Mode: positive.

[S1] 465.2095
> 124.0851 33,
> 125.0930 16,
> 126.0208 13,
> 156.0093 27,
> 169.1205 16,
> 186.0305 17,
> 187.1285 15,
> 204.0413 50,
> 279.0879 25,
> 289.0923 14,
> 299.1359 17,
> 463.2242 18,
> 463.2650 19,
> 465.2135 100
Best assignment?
No confident match or formula. Retention 4.3 min.

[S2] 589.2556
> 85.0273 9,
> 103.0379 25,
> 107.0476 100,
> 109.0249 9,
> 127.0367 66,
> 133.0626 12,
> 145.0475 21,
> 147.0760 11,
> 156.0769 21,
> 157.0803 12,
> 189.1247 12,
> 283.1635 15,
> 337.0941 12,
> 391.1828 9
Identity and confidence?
By mass alone: 147.0760 C5H11N2O3+, 103.0379 C4H7O3+. Retention 4.4 min.

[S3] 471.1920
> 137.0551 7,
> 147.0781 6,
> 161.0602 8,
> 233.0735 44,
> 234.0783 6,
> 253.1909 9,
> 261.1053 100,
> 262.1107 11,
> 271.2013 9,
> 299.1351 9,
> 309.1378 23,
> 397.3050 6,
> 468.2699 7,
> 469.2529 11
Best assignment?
Neutral losses: C6H10O5 to 309.1378. Retention 4.5 min.

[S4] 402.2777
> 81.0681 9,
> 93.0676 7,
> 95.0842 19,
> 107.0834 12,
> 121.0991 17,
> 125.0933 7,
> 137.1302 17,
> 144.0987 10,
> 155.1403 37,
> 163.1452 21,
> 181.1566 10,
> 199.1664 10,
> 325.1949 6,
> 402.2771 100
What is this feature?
Not annotated. Retention 4.6 min.

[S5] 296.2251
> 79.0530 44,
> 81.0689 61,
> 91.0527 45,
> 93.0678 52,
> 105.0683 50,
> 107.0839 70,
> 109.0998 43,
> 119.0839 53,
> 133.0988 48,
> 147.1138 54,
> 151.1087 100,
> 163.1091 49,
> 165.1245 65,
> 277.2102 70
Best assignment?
Not annotated. Retention 4.7 min.

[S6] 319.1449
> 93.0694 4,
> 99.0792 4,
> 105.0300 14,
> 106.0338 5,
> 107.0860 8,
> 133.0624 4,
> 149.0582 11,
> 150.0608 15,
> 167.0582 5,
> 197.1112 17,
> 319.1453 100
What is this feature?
By mass alone: 107.0860 C8H11+, 93.0694 C7H9+. Retention 5.1 min.

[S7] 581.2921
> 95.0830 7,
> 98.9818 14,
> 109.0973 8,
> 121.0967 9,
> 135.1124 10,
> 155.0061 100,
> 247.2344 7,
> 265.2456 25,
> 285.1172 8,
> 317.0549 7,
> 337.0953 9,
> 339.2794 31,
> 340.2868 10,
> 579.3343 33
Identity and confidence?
By mass alone: 135.1124 C5H15N2O2+, 121.0967 C4H13N2O2+. Retention 6.5 min.

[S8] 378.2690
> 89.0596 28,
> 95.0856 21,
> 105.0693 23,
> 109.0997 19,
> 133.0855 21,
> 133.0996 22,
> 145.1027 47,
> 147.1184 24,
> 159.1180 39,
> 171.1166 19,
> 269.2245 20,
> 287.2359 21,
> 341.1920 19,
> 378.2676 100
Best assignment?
By mass alone: 171.1166 C13H15+, 159.1180 C12H15+, 105.0693 C8H9+, 95.0856 C7H11+, 89.0596 C4H9O2+. Retention 7.6 min.

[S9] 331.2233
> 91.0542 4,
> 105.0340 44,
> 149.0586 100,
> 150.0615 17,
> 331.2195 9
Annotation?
Best ion formula, uncertain: C19H32NaO3+. This ion alone may not settle the call. Retention 7.8 min.

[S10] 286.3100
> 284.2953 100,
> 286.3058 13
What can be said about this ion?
The ion is C18H40NO+. Retention 8.6 min.

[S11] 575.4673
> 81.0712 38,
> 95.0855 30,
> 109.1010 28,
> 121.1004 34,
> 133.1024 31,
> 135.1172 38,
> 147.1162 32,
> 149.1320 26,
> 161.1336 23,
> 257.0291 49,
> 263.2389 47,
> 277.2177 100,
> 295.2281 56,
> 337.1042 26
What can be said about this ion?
By mass alone: 161.1336 C12H17+, 149.1320 C11H17+, 147.1162 C11H15+, 135.1172 C10H15+, 109.1010 C8H13+, 95.0855 C7H11+. Retention 8.9 min.

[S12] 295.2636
> 81.0708 45 [C6H9+],
> 83.0867 52 [C6H11+],
> 91.0551 34 [C7H7+],
> 93.0708 39 [C7H9+],
> 95.0867 100,
> 105.0686 47,
> 107.0856 56 [C8H11+],
> 109.1018 91 [C8H13+],
> 119.0860 38 [C9H11+],
> 121.1020 47 [C9H13+],
> 133.1011 61 [C10H13+],
> 135.1160 38 [C10H15+],
> 147.1169 52 [C11H15+],
> 245.2269 60 [C18H29+ loss of CH6O2]
What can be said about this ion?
The ion is C19H35O2+. Class: Fatty Acyls. Estimated probability 1.00. Retention 9.1 min.

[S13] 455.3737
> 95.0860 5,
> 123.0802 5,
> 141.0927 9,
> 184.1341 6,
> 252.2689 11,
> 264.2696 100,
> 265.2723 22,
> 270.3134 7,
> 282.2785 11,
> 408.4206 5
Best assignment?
Tentative formulas, best first: C28H47N4O+ 0.08. Retention 9.2 min.

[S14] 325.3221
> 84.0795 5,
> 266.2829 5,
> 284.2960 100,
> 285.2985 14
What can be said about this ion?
Tentative formulas, best first: C20H41N2O+ 0.69. The first would be C20H40N2O as [M+H]+. If C20H41N2O+: main product ions: 284.2960 C18H38NO+, 266.2829 C18H36N+. Retention 9.4 min.

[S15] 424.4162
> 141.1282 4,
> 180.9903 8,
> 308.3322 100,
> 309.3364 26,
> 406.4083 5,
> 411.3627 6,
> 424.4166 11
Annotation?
Tentative formulas, best first: C27H54NO2+ 0.90. The first would be C27H53NO2 as [M+H]+. If C27H54NO2+: peaks explained: 308.3322 C21H42N+, 141.1282 C9H17O+. Retention 9.4 min.

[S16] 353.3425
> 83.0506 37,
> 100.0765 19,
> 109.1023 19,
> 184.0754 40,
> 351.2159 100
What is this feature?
By mass alone: 109.1023 C8H13+, 100.0765 C5H10NO+. Retention 9.6 min.

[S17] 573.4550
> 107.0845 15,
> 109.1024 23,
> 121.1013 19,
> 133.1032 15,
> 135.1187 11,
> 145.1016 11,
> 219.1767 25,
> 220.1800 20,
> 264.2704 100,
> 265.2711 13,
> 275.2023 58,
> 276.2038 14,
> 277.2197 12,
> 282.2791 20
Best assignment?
By mass alone: 145.1016 C11H13+, 121.1013 C9H13+. Retention 9.8 min.

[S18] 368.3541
> 282.3175 100 [C19H40N+ loss of C4H6O2],
> 283.3207 13,
> 312.3251 6 [C20H42NO+ loss of C3H4O],
> 326.3449 22,
> 327.3466 5,
> 366.1429 4
Annotation?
Best ion formula, uncertain: C23H46NO2+. A better scan would help confirm this. Estimated probability 0.78. Retention 10.2 min.

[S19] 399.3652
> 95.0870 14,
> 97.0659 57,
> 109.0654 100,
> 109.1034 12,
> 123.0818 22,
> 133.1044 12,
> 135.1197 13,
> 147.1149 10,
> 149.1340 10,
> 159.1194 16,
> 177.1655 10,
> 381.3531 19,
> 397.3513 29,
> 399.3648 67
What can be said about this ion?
Neutral losses: H2O to 381.3531. By mass alone: 109.0654 C7H9O+, 97.0659 C6H9O+. Tentative formulas, best first: C25H51OS+ 0.10. Retention 10.5 min.

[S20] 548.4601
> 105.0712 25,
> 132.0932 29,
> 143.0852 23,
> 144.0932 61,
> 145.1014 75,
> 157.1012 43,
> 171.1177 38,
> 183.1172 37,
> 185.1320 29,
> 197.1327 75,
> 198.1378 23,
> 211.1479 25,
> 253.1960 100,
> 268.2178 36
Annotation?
By mass alone: 171.1177 C13H15+, 157.1012 C12H13+, 145.1014 C11H13+, 143.0852 C11H11+. Retention 12.1 min.

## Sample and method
Source: Homo sapiens
Mass spectrometer: maXis
Preparation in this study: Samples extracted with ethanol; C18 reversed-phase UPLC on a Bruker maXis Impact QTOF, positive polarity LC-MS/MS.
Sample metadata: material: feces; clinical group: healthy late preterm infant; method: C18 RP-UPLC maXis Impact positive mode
